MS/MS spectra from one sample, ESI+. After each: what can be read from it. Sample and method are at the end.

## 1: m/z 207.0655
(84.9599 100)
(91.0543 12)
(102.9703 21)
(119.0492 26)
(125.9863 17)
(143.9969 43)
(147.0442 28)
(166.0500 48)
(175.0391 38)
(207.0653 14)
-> Probably not a sample metabolite as such: calcium adduct ion, CaC5H15N2O4+. Eluted at 2.8 min.

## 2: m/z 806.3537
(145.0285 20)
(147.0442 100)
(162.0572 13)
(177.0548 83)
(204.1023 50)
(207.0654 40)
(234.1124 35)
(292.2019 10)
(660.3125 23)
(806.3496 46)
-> C42H52N3O13+; most likely C42H51N3O13 as [M+H]+. No structure assigned. Eluted at 2.8 min.
Peak formulas, by exact mass: m/z 145.0285 C9H5O2+; m/z 147.0442 C9H7O2+; m/z 177.0548 C10H9O3+; m/z 204.1023 C12H14NO2+; m/z 207.0654 C11H11O4+; m/z 234.1124 C13H16NO3+; m/z 292.2019 C16H26N3O2+; m/z 660.3125 C33H46N3O11+; m/z 806.3496 C42H52N3O13+ precursor

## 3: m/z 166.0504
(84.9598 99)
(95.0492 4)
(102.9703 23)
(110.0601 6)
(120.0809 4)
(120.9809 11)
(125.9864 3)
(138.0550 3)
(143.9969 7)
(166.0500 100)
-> Probably not a sample metabolite as such: calcium adduct ion, CaC2H12N3O3+. Eluted at 2.9 min.

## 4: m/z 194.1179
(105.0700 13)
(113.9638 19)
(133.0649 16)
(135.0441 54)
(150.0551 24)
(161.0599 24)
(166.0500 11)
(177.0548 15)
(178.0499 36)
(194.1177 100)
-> Best ion formula, uncertain: C11H16NO2+. Eluted at 2.9 min.

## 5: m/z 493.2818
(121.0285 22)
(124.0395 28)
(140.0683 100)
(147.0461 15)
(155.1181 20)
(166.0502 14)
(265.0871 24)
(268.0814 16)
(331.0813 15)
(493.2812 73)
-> Best ion formula, uncertain: C28H37N4O4+. A better scan would help confirm this. Eluted at 2.9 min.
Peak formulas, by exact mass: m/z 121.0285 C7H5O2+; m/z 124.0395 C6H6NO2+; m/z 155.1181 C8H15N2O+; m/z 166.0502 C8H8NO3+; m/z 265.0871 C17H13O3+; m/z 493.2812 C28H37N4O4+ precursor

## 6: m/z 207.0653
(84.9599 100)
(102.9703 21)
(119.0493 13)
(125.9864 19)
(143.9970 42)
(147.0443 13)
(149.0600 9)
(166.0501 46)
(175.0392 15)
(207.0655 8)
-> Probably not a sample metabolite as such: calcium adduct ion, CaC5H15N2O4+. Eluted at 2.9 min.

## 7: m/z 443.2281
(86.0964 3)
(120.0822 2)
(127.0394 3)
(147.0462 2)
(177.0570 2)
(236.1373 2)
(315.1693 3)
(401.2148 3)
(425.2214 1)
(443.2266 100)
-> By mass alone: 127.0394 C6H7O3+, 86.0964 C5H12N+. Often a marker: 86.0964 (leucine or isoleucine immonium); isomers are possible. No formula scored well. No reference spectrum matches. Eluted at 3.0 min.

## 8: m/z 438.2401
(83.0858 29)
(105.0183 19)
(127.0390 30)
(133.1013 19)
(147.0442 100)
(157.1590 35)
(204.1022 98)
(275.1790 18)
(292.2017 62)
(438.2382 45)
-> [M+H]+ of C25H31N3O4, probably Dicoumaroyl Spermidine, O=C(C=Cc1ccc(O)cc1)NCCCCNCCCNC(=O)C=Cc1ccc(O)cc1. Eluted at 3.0 min.
Peak formulas, by exact mass: m/z 83.0858 C6H11+; m/z 105.0183 C3H5O4+; m/z 127.0390 C6H7O3+; m/z 133.1013 C10H13+; m/z 147.0442 C9H7O2+ coumaroyl acylium; m/z 157.1590 C10H21O+; m/z 204.1022 C12H14NO2+; m/z 275.1790 C21H23+; m/z 292.2017 C16H26N3O2+; m/z 438.2382 C25H32N3O4+ precursor
Candidates for C25H31N3O4 [M+H]+, with the chance of each: 0.72 Dicoumaroyl Spermidine, O=C(C=Cc1ccc(O)cc1)NCCCCNCCCNC(=O)C=Cc1ccc(O)cc1; 0.07 O=C1CC(c2ccc(O)cc2)NCCCN(C(=O)C=Cc2ccc(O)cc2)CCCCN1; 0.21 other

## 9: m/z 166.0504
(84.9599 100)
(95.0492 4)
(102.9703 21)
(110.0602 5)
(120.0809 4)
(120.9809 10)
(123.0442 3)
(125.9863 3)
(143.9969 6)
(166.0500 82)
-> Probably not a sample metabolite as such: calcium adduct ion, CaC2H12N3O3+. Eluted at 3.0 min.

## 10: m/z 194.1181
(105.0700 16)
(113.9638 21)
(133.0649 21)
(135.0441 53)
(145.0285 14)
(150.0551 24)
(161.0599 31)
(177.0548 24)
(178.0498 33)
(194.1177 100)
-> Best ion formula, uncertain: C11H16NO2+. Eluted at 3.0 min.

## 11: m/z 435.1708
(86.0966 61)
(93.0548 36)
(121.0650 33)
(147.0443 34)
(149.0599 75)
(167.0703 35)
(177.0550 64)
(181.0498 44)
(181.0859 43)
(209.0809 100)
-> By mass alone: 121.0650 C8H9O+, 93.0548 C3H9O3+, 86.0966 C5H12N+. Often a marker: 86.0966 (leucine or isoleucine immonium); isomers are possible. Ranked ion formulas (unconfirmed): C20H27N4O5S+ 0.08. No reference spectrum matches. Eluted at 3.0 min.

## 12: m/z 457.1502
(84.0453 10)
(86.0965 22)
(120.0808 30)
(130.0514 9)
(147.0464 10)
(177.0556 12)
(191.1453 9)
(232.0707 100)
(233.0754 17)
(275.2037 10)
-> By mass alone: 120.0808 C8H10N+, 86.0965 C5H12N+, 84.0453 C4H6NO+. Often a marker: 120.0808 (phenylalanine immonium), 86.0965 (leucine or isoleucine immonium); isomers are possible. No formula scored well. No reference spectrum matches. Eluted at 3.0 min.

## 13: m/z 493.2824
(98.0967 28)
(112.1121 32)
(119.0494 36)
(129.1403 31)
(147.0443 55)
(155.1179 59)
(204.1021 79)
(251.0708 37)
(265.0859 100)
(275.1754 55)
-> By mass alone: 112.1121 C7H14N+, 98.0967 C6H12N+. No formula scored well. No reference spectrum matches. Eluted at 3.0 min.

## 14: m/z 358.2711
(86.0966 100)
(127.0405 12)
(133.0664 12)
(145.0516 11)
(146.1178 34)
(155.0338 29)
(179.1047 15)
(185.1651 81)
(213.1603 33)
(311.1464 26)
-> C18H36N3O4+; most likely C18H35N3O4 as [M+H]+. No structure assigned. Eluted at 3.1 min.
Peak formulas, by exact mass: m/z 86.0966 C5H12N+; m/z 145.0516 C9H7NO+•; m/z 146.1178 C7H16NO2+; m/z 155.0338 C7H7O4+; m/z 179.1047 C9H13N3O+•; m/z 185.1651 C10H21N2O+; m/z 213.1603 C11H21N2O2+

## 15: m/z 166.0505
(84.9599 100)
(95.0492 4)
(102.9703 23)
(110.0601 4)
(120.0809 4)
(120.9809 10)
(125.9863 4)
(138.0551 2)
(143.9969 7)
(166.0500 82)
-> Probably not a sample metabolite as such: calcium adduct ion, CaC2H12N3O3+. Eluted at 3.1 min.

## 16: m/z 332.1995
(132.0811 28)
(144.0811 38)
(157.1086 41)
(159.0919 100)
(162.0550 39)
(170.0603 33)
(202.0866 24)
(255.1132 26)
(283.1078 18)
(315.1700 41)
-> Tentatively COC(=O)C(CC(C)C)NC(=O)C(N)Cc1c[nH]c2ccccc12 or a related isomer (C18H25N3O3, [M+H]+). Eluted at 3.1 min.
Peak formulas, by exact mass: m/z 132.0811 C9H10N+; m/z 144.0811 C10H10N+; m/z 159.0919 C10H11N2+; m/z 162.0550 C9H8NO2+; m/z 170.0603 C11H8NO+; m/z 202.0866 C12H12NO2+; m/z 255.1132 C15H15N2O2+ (C3H11NO lost); m/z 315.1700 C18H23N2O3+ (NH3 lost)
Candidates for C18H25N3O3 [M+H]+, with the chance of each: 0.41 COC(=O)C(CC(C)C)NC(=O)C(N)Cc1c[nH]c2ccccc12; 0.11 COC(=O)C(Cc1c[nH]c2ccccc12)NC(=O)C(N)CC(C)C; 0.48 other

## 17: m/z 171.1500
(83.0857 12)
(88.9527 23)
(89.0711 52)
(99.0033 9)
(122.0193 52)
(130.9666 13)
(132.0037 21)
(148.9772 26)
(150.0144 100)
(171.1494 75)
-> Best ion formula, uncertain: C9H19N2O+. This spectrum alone may not be enough to confirm it. Much of the strong signal is not assigned to this ion. Eluted at 3.1 min.

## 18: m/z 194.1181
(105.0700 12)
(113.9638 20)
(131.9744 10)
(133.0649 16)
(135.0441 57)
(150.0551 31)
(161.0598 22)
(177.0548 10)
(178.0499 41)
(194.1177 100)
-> C11H16NO2+; most likely C11H15NO2 as [M+H]+. No structure assigned. Eluted at 3.1 min.

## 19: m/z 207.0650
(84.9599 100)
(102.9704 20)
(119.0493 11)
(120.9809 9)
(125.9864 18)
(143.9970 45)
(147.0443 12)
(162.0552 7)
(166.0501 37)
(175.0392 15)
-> Probably not a sample metabolite as such: calcium adduct ion, CaC5H15N2O4+. Eluted at 3.2 min.

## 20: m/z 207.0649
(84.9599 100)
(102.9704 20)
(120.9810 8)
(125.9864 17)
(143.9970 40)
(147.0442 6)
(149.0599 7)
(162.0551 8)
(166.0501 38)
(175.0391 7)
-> Probably not a sample metabolite as such: calcium adduct ion, CaC5H15N2O4+. Eluted at 3.3 min.

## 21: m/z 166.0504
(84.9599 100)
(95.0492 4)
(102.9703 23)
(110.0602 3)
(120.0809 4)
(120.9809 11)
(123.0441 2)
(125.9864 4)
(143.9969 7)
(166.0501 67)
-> Probably not a sample metabolite as such: calcium adduct ion, CaC2H12N3O3+. Eluted at 3.3 min.

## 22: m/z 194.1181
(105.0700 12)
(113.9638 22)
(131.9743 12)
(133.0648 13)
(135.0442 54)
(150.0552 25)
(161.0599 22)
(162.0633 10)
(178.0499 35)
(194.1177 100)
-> C11H16NO2+; most likely C11H15NO2 as [M+H]+. No structure assigned. Eluted at 3.3 min.

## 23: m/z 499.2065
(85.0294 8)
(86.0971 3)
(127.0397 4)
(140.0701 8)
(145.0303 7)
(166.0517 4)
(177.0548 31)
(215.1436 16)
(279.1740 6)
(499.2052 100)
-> Best ion formula, uncertain: C24H32N2NaO8+. Another ion of the same compound would help confirm this. Eluted at 3.3 min.
Peak formulas, by exact mass: m/z 85.0294 C4H5O2+; m/z 86.0971 C5H12N+; m/z 127.0397 C6H7O3+; m/z 140.0701 C7H10NO2+; m/z 166.0517 C11H6N2+•; m/z 177.0548 C10H9O3+; m/z 215.1436 C15H19O+; m/z 279.1740 C20H23O+; m/z 499.2052 C24H32N2NaO8+ precursor

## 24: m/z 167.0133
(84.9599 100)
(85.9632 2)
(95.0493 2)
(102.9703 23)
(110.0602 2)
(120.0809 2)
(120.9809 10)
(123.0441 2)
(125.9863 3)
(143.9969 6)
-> Reads as inorganic or metal-containing ion. Eluted at 3.3 min.

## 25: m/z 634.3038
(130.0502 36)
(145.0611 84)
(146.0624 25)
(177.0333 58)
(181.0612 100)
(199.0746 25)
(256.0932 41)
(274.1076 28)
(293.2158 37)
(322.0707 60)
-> Best ion formula, uncertain: C28H48N3O11S+. A better scan would help confirm this. Eluted at 3.3 min.
Peak formulas, by exact mass: m/z 130.0502 C5H8NO3+; m/z 145.0611 C5H9N2O3+; m/z 181.0612 C8H9N2O3+; m/z 256.0932 C10H14N3O5+; m/z 293.2158 C15H33O3S+

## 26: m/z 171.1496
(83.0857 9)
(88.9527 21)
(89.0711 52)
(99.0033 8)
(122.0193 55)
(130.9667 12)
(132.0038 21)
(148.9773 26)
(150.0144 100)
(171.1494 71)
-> Best ion formula, uncertain: C9H19N2O+. This spectrum alone may not be enough to confirm it. Much of the strong signal is not assigned to this ion. Eluted at 3.4 min.

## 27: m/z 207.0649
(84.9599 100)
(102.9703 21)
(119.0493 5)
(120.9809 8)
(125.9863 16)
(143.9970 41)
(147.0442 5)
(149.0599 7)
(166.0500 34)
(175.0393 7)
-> Probably not a sample metabolite as such: calcium adduct ion, CaC5H15N2O4+. May be an in-source fragment. Eluted at 3.4 min.

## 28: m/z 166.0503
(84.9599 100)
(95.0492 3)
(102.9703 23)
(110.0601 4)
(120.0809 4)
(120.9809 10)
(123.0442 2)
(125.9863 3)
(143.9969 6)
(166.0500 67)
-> Probably not a sample metabolite as such: calcium adduct ion, CaC2H12N3O3+. Eluted at 3.4 min.

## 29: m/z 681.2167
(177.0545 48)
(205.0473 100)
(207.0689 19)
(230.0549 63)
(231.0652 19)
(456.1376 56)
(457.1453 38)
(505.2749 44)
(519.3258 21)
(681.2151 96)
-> C33H38NaO14+; most likely C33H38O14 as [M+Na]+. No structure assigned. A better scan would help confirm this. Eluted at 3.4 min.
Peak formulas, by exact mass: m/z 177.0545 C10H9O3+; m/z 205.0473 C9H10NaO4+; m/z 230.0549 C11H11NaO4+•; m/z 231.0652 C13H11O4+; m/z 456.1376 C22H25NaO9+•; m/z 457.1453 C22H26NaO9+; m/z 681.2151 C33H38NaO14+ precursor

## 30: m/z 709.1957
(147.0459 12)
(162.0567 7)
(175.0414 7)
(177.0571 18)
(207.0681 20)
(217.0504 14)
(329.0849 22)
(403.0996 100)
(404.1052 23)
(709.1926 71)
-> Best ion formula, uncertain: C30H38NaO18+. Eluted at 3.4 min.
Peak formulas, by exact mass: m/z 217.0504 C12H9O4+; m/z 329.0849 C12H18NaO9+; m/z 403.0996 C18H20NaO9+; m/z 709.1926 C30H38NaO18+ precursor

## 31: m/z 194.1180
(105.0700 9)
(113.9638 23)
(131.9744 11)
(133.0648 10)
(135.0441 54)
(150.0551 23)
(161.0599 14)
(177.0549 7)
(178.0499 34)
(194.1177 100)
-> C11H16NO2+; most likely C11H15NO2 as [M+H]+. No structure assigned. Eluted at 3.4 min.

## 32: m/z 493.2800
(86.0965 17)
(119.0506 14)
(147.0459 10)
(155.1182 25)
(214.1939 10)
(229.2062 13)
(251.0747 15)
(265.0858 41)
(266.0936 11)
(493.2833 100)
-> By mass alone: 155.1182 C8H15N2O+, 86.0965 C5H12N+. Often a marker: 86.0965 (leucine or isoleucine immonium); isomers are possible. No formula scored well. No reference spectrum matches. Eluted at 3.4 min.

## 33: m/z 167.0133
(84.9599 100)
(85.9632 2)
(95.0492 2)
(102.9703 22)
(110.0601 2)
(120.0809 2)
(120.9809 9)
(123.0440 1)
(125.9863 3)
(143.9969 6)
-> Reads as inorganic or metal-containing ion. Eluted at 3.5 min.

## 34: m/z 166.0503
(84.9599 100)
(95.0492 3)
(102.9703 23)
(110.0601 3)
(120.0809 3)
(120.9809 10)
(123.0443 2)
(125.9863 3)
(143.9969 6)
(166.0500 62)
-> Probably not a sample metabolite as such: calcium adduct ion, CaC2H12N3O3+. Eluted at 3.5 min.

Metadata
Sample origin: Zea mays
MS platform: Q-Exactive
Preparation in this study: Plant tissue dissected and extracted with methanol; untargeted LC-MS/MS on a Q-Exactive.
Treatment: untreated control
Extract: methanol
Material: corn plant tissue
Project: Corn-Bacillus Interaction V
